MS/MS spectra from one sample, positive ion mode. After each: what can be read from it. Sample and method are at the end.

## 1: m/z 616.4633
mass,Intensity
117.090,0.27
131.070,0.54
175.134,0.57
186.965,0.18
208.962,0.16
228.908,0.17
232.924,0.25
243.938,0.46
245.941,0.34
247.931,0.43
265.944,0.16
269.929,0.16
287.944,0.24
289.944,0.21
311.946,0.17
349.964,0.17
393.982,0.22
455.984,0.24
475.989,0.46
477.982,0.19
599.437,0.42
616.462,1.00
Best ion formula, uncertain: C30H66NO11+. This scan alone may not settle the call. Much of the strong signal is not assigned to this ion. Observed at 5.0 min.

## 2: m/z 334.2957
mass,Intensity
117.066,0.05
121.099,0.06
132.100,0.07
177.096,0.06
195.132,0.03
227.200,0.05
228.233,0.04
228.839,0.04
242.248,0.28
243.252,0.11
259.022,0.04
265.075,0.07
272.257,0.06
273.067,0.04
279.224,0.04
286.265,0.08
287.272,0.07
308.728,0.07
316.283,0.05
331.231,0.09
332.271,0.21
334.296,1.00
Best ion formula, uncertain: C18H40NO4+. Observed at 4.8 min.

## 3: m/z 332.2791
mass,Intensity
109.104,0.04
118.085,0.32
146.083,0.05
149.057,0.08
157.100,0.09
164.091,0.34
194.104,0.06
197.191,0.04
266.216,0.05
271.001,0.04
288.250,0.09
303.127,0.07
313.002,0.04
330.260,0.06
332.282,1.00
Ranked ion formulas (unconfirmed): C18H38NO4+ (35% of fragment height). Low-mass fragments fit 118.085 C5H12NO2+. Observed at 4.7 min.

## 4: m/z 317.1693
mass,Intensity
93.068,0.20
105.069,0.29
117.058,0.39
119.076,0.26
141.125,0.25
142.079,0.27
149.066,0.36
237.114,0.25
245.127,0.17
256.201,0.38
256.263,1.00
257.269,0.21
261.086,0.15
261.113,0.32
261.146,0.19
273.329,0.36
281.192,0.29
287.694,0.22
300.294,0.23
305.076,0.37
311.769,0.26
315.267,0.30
Neutral losses: HCl to 281.192. Low-mass fragments fit 105.069 C8H9+. Observed at 5.1 min.

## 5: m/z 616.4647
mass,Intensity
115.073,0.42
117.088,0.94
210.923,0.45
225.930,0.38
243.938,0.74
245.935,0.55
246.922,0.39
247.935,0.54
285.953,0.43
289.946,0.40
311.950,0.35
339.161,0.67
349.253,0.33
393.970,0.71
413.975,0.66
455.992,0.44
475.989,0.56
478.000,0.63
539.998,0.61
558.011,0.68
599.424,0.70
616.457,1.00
No annotation. Observed at 5.0 min.

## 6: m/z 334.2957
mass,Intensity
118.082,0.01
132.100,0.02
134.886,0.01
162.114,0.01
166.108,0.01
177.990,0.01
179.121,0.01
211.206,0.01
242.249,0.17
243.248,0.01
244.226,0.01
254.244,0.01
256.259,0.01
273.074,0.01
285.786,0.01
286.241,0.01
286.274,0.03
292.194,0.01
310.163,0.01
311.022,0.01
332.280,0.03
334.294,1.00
Best ion formula, uncertain: C18H40NO4+. This scan alone may not settle the call. Observed at 4.9 min.
Peak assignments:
- 166.108: C6H16NO4+ (C12H24 lost)
- 242.249: C15H32NO+ (C3H8O3 lost)
- 244.226: C14H30NO2+ (C4H10O2 lost)
- 286.274: C17H36NO2+ (CH4O2 lost)
- 334.294: C18H40NO4+ precursor

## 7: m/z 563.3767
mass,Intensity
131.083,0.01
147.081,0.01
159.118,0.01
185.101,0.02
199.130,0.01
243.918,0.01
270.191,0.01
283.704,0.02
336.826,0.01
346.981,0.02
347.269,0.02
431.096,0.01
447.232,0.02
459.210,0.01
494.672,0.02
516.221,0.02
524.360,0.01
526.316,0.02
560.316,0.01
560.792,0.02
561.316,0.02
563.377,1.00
Best ion formula, uncertain: C27H56NaO10+. This ion alone may not settle the call. Observed at 4.7 min.

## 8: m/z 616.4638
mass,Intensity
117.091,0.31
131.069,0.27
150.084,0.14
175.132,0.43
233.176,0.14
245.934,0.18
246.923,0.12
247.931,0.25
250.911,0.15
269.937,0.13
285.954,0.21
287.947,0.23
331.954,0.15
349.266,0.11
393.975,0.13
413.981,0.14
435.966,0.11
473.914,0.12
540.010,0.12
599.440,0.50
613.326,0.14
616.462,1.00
Best ion formula, uncertain: C30H66NO11+. This scan alone may not settle the call. Observed at 5.0 min.

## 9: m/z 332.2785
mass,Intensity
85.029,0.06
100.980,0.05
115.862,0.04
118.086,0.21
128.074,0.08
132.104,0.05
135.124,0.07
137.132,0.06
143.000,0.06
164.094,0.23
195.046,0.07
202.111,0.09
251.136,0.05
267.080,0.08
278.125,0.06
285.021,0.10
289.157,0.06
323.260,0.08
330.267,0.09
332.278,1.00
Best ion formula, uncertain: C18H38NO4+. This scan alone may not settle the call. Observed at 4.7 min.

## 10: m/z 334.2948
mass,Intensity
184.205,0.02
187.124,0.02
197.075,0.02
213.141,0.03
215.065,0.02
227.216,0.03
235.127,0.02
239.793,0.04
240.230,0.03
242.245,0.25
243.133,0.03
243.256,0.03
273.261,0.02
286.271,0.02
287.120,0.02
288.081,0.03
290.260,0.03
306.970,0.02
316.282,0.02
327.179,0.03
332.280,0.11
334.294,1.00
Best ion formula, uncertain: C18H40NO4+. This scan alone may not settle the call. Observed at 4.9 min.

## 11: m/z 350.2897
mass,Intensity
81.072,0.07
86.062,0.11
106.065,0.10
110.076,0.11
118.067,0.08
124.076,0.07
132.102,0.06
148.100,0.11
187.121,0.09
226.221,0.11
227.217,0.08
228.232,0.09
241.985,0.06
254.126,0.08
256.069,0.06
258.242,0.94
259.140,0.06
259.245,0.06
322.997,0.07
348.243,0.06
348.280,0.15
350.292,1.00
Ranked ion formulas (unconfirmed): C18H40NO5+ (33% of fragment height). Low-mass fragments fit 124.076 C7H10NO+, 106.065 C7H8N+. Observed at 4.2 min.

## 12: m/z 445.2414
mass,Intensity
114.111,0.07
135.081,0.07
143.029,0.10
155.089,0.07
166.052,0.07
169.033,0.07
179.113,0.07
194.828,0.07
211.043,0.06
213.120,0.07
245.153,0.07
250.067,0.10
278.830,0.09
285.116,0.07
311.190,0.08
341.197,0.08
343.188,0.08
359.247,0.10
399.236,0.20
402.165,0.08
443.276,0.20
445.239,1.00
Best ion formula, uncertain: C20H38NaO9+. This scan alone may not settle the call. Observed at 5.0 min.

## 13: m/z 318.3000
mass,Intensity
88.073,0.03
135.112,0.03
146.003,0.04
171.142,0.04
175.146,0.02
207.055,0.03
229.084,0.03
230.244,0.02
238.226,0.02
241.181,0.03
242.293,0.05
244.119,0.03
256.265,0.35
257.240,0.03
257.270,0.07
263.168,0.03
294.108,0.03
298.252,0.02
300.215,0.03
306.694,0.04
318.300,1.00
Best ion formula, uncertain: C18H40NO3+. Observed at 4.9 min.

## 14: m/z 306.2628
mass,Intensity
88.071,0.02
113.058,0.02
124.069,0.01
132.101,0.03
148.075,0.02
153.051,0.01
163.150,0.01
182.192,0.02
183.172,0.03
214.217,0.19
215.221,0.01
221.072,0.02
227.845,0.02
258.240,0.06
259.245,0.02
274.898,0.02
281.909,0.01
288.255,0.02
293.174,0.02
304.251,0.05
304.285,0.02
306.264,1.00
Best ion formula, uncertain: C16H36NO4+. This scan alone may not settle the call. Observed at 4.2 min.

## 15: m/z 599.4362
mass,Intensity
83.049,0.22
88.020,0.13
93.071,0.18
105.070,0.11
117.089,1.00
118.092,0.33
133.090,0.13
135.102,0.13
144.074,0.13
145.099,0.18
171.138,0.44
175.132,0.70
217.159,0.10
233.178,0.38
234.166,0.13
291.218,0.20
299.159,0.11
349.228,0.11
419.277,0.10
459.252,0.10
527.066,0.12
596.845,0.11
The ion is C30H63O11+. Much of the strong signal is not assigned to this ion. Observed at 5.0 min.

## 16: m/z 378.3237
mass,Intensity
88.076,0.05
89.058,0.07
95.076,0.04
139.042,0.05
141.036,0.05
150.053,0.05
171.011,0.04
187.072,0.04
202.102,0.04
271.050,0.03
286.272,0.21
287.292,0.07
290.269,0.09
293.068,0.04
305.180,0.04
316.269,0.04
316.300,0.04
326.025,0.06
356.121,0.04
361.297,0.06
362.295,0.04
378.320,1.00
Ranked ion formulas (unconfirmed): C20H44NO5+ (36% of fragment height). Neutral losses: NH3 to 361.297. Low-mass fragments fit 88.076 C4H10NO+. Observed at 4.8 min.

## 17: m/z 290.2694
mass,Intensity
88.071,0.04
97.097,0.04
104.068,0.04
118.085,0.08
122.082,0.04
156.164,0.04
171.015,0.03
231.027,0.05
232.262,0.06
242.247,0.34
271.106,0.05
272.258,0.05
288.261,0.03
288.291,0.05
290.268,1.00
The ion is C16H36NO3+. Observed at 4.9 min.

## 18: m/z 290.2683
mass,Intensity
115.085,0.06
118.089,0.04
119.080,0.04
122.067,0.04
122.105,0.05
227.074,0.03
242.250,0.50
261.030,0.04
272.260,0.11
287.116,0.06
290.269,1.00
The ion is C16H36NO3+. This scan alone may not settle the call. Observed at 4.9 min.

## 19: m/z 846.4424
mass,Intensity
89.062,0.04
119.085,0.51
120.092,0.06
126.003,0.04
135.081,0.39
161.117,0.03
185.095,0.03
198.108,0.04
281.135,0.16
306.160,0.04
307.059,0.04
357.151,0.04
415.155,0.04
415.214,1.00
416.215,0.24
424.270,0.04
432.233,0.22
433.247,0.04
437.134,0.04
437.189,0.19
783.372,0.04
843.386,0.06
Best ion formula, uncertain: C48H64NO12+. This ion alone may not settle the call. Observed at 5.2 min.
Peak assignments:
- 119.085: C9H11+
- 126.003: CH4NO6+
- 135.081: C9H11O+
- 307.059: C18H11O5+
- 415.155: C26H23O5+
- 415.214: C27H29NO3+•
- 432.233: C31H30NO+
- 437.189: C33H25O+
- 783.372: C46H55O11+ (C2H9NO lost)

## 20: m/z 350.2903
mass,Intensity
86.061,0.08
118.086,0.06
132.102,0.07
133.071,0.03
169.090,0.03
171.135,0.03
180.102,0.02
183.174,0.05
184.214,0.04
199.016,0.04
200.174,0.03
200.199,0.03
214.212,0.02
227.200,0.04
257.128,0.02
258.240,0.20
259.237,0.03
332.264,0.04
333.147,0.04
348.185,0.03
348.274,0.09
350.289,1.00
Low-mass fragments fit 132.102 C6H14NO2+, 118.086 C5H12NO2+. Observed at 4.3 min.

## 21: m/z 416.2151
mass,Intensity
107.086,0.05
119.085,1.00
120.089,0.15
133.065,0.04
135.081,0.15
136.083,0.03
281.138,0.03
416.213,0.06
Low-mass fragments fit 135.081 C9H11O+, 119.085 C9H11+, 107.086 C8H11+. Observed at 5.2 min.

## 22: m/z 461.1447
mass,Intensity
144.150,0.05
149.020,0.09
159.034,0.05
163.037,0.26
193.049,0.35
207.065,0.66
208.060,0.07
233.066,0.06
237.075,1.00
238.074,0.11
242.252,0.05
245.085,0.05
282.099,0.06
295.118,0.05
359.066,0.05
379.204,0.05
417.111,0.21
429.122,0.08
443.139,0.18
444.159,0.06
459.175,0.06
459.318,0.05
Best ion formula, uncertain: C23H25O10+. This scan alone may not settle the call. Observed at 4.7 min.
Peak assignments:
- 193.049: C10H9O4+
- 207.065: C11H11O4+
- 233.066: C9H13O7+
- 237.075: C12H13O5+
- 245.085: C7H17O9+
- 295.118: C15H19O6+ (C8H6O4 lost)
Ranked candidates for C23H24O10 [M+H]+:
- COCCOC(=O)c1ccc(C(=O)OCCOC(=O)c2ccc(C(=O)OCCO)cc2)cc1: 14%
- something else: 86%

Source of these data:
Source: Homo sapiens
Instrument: maXis
Study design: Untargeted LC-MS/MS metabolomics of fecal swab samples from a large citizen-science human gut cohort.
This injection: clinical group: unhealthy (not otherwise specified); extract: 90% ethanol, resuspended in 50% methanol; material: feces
Title: AmericanGut3K dataset
Tags: Fecal
